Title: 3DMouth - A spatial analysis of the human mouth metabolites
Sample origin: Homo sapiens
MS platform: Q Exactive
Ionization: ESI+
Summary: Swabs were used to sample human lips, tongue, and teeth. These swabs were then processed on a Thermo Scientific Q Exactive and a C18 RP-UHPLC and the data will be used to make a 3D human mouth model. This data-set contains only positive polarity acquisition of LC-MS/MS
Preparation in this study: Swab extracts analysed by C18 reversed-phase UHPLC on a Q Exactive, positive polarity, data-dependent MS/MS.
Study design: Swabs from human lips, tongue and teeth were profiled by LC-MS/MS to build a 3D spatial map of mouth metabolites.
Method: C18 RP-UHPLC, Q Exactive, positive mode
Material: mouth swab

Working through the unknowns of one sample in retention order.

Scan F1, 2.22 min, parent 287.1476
strong (>30%): 214.0586 [C9H9N3NaO2+ (loss of C4H11N)] 287.1476 [C13H20N4NaO2+ (precursor)]
medium (5-30%): 215.0621
weak (<5%): 90.9780 114.0929 155.0721 158.1177 [C8H16NO2+] 214.0299 226.8967 263.9093 272.1439
Call: Ion formula probably C13H20N4NaO2+. Another ion of the same compound would help confirm this.

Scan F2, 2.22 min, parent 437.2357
strong (>30%): 437.2356 [C18H38NaO10+ (precursor)]
weak (<5%): 140.0700 149.0252 [C8H5O3+] 155.0703 156.0752
Call: Likely Nonaethylene glycol, OCCOCCOCCOCCOCCOCCOCCOCCOCCO (C18H38O10, [M+Na]+). Another ion of the same compound would help confirm this.

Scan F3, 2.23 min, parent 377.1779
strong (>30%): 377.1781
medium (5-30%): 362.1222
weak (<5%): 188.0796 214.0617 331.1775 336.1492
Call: Composition C15H30NaO9+; not identified further. Another ion of the same compound would help confirm this.

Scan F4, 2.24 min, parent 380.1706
strong (>30%): 380.1706 [C18H23N5NaO3+ (precursor)]
medium (5-30%): 188.0795 214.0586 [C9H9N3NaO2+] 362.1222 363.1374
weak (<5%): 115.0877 [C5H11N2O+] 142.1660 189.0856 189.1026 [C11H13N2O+] 215.0644 280.1689 304.7752 330.3084 336.1478 337.1684 364.1477
Call: Likely formula C18H23N5O3 ([M+Na]+, ion C18H23N5NaO3+). Another ion of the same compound would help confirm this.

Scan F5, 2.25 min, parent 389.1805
strong (>30%): 149.0233 [C8H5O3+] 155.0702
medium (5-30%): 83.0497 [C5H7O+] 89.0602 [C4H9O2+] 103.0757 [C5H11O2+] 111.0443 [C6H7O2+] 156.0737 167.0338 [C8H7O4+] 173.0808 217.1070 389.1809 [C18H29O9+ (precursor)]
weak (<5%): 101.0601 113.0599 127.0755 129.0548 [C6H9O3+] 133.0859 147.1016 174.0845 199.0963 218.1107 261.1330 345.1541 [C16H25O8+ (loss of C2H4O)]
Call: [M+H]+ of C18H28O9; best candidate, uncertain: 1,4,7,14,17-pentaoxacyclotricosane-8,13,18,23-tetrone, O=C1CCCCC(=O)OCCOC(=O)CCCCC(=O)OCCOCCO1.
Possible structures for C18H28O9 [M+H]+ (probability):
  1,4,7,14,17-pentaoxacyclotricosane-8,13,18,23-tetrone, O=C1CCCCC(=O)OCCOC(=O)CCCCC(=O)OCCOCCO1, p=0.64
  other, p=0.36

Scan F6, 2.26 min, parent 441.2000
strong (>30%): 441.2005 [C23H26N6NaO2+ (precursor)]
medium (5-30%): 293.1373 [C15H18N4NaO+] 319.1161 [C16H16N4NaO2+] 320.1190
weak (<5%): 87.0457 [C4H7O2+] 89.0610 103.0767 [C5H11O2+] 120.0962 140.0693 145.0751 147.1528 163.9126 222.0565 [C14H8NO2+] 294.1432 429.9091
Call: Ion formula probably C23H26N6NaO2+. Another ion of the same compound would help confirm this.

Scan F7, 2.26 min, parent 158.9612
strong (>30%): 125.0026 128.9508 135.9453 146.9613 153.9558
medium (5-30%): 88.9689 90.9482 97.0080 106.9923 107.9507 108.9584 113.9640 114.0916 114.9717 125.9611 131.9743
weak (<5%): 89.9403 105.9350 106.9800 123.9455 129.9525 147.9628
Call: Reads as inorganic or metal-containing ion.

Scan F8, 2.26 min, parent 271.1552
strong (>30%): 123.0918 [C7H11N2+] 214.0591 271.1555 [C15H19N4O+ (precursor)]
medium (5-30%): 84.9611 124.0774 [C7H10NO+] 124.0967 149.0727 [C8H9N2O+] 192.9132 210.9245 254.1329 266.9142
weak (<5%): 101.0609 102.9712 106.0663 [C7H8N+] 108.0695 155.0719 183.0669 186.2247 188.0817 [C10H10N3O+ (loss of C5H9N)] 220.9081 248.9033 255.1342
Call: Likely formula C15H18N4O ([M+H]+, ion C15H19N4O+). Likely class: Benzene and substituted derivatives.
Possible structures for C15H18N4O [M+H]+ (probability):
  1,3-bis(5-amino-2-methylphenyl)urea, Cc1ccc(N)cc1NC(=O)Nc1cc(N)ccc1C, p=0.19
  1,3-bis(3-amino-4-methylphenyl)urea, Cc1ccc(NC(=O)Nc2ccc(C)c(N)c2)cc1N, p=0.09
  other, p=0.72
